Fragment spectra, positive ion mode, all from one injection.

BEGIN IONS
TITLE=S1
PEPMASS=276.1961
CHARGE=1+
234.186 999 C15H24NO+ (loss of C2H2O)
276.196 402 C17H26NO2+ precursor
161.096 329 C11H13O+
128.954 314
57.070 236 C4H9+
235.189 168
233.191 159 C16H25O+ (loss of HNCO)
177.128 118 C12H17O+ (loss of C5H9NO)
217.159 110 C15H21O+ (loss of C2H5NO)
220.134 101 C13H18NO2+ (loss of C4H8)
203.107 72 C13H15O2+ (loss of C4H11N)
105.070 69 C8H9+
91.054 68 C7H7+
259.170 54 C17H23O2+ (loss of NH3)
END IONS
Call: C17H26NO2+; most likely C17H25NO2 as [M+H]+. No structure assigned. tR 1.7 min. Energy setting: 53.

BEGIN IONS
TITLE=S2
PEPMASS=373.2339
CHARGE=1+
210.149 999 C12H20NO2+
355.223 659 C18H31N2O5+ (loss of H2O)
337.213 562 C18H29N2O4+ (loss of 2 H2O)
182.154 499 C11H20NO+
100.112 333 C6H14N+
373.234 291 C18H33N2O6+ precursor
228.160 286 C12H22NO3+
55.055 263 C4H7+
128.071 201 C6H10NO2+
111.044 125 C6H7O2+
211.152 116
356.226 114
92.043 105
128.954 102
END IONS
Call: Tentatively O=C(O)CCCCC(=O)NCCCCCCNC(=O)CCCCC(=O)O or a related isomer (C18H32N2O6, [M+H]+). tR 1.7 min. Energy setting: 53.
Ranked candidates for C18H32N2O6 [M+H]+: O=C(O)CCCCC(=O)NCCCCCCNC(=O)CCCCC(=O)O 0.44; other 0.56

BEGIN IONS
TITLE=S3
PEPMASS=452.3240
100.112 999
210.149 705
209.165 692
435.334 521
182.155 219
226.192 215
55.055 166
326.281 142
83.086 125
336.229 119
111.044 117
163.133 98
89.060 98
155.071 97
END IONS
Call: Low-mass fragments fit 163.133 C8H19O3+, 155.071 C8H11O3+, 111.044 C6H7O2+, 100.112 C6H14N+, 89.060 C4H9O2+, 83.086 C6H11+, 55.055 C4H7+. tR 1.7 min. Energy setting: 53.

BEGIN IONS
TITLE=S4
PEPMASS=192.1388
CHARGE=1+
149.024 999
89.060 739
147.081 699 C10H11O+ (loss of C2H7N)
135.044 683
107.049 615 C7H7O+ (loss of C5H11N)
72.081 590 C4H10N+
65.039 353 C5H5+
163.076 315
58.065 306 C3H8N+
91.054 296 C7H7+
123.011 232
79.054 155 C6H7+
71.073 148
106.073 142
END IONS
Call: Ion formula probably C12H18NO+. tR 1.9 min. Energy setting: 53.

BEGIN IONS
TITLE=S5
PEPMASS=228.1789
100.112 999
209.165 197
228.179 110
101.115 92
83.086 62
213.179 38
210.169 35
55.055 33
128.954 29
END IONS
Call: [M+H]+ of C12H22N2O2; best candidate, uncertain: 1,8-diazacyclotetradecane-2,7-dione, O=C1CCCCC(=O)NCCCCCCN1. What was isolated is the M+1 isotope of that ion. tR 2.0 min. Energy setting: 53.

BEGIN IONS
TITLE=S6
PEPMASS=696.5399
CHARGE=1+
679.512 999 C36H67N6O6+ (loss of NH3)
680.515 456
210.150 332 C12H20NO2+
100.112 323 C6H14N+
209.165 275 C12H21N2O+
55.055 161 C4H7+
226.192 65 C12H24N3O+
128.954 59
182.154 53 C11H20NO+
679.395 52
82.065 49 C5H8N+
326.281 48 C18H36N3O2+
228.159 46 C12H22NO3+
336.227 44
END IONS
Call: Tentatively O=C1CCCCC(=O)NCCCCCCNC(=O)CCCCC(=O)NCCCCCCNC(=O)CCCCC(=O)NCCCCCCN1 or a related isomer (C36H66N6O6, [M+NH4]+). tR 2.0 min. Energy setting: 53.
Ranked candidates for C36H66N6O6 [M+NH4]+: O=C1CCCCC(=O)NCCCCCCNC(=O)CCCCC(=O)NCCCCCCNC(=O)CCCCC(=O)NCCCCCCN1 0.35; other 0.65

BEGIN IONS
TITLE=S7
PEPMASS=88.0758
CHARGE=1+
88.076 999 C4H10NO+ precursor
60.045 638 C2H6NO+ (loss of C2H4)
72.045 577 C3H6NO+ (loss of CH4)
72.081 389
70.065 200 C4H8N+ (loss of H2O)
56.050 22
69.089 16
END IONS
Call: C4H10NO+; most likely C4H9NO as [M+H]+. No structure assigned. This scan alone may not settle the call. tR 2.0 min. Energy setting: 53.
Ranked candidates for C4H9NO [M+H]+: Isobutyramide, CC(C)C(N)=O 0.15; Dimethylacetamide, CC(=O)N(C)C 0.08; 2-Methyl-2-nitrosopropane, CC(C)(C)N=O 0.03; other 0.74

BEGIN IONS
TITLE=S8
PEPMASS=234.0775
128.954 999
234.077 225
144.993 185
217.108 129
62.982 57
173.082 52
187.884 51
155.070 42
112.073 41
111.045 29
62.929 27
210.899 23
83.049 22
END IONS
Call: Ion formula probably C7H17NNaO4S+. Much of the strong signal is not assigned to this ion. tR 2.0 min. Energy setting: 53.

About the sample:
Source given for the study: Mus musculus
Acquired on: Thermo Q Exactive Orbitrap
Sample: material: Feces; chromatography: HILIC; Merck SeQuant ZIC-pHILIC (150 x 2.1mm,5um)
Study: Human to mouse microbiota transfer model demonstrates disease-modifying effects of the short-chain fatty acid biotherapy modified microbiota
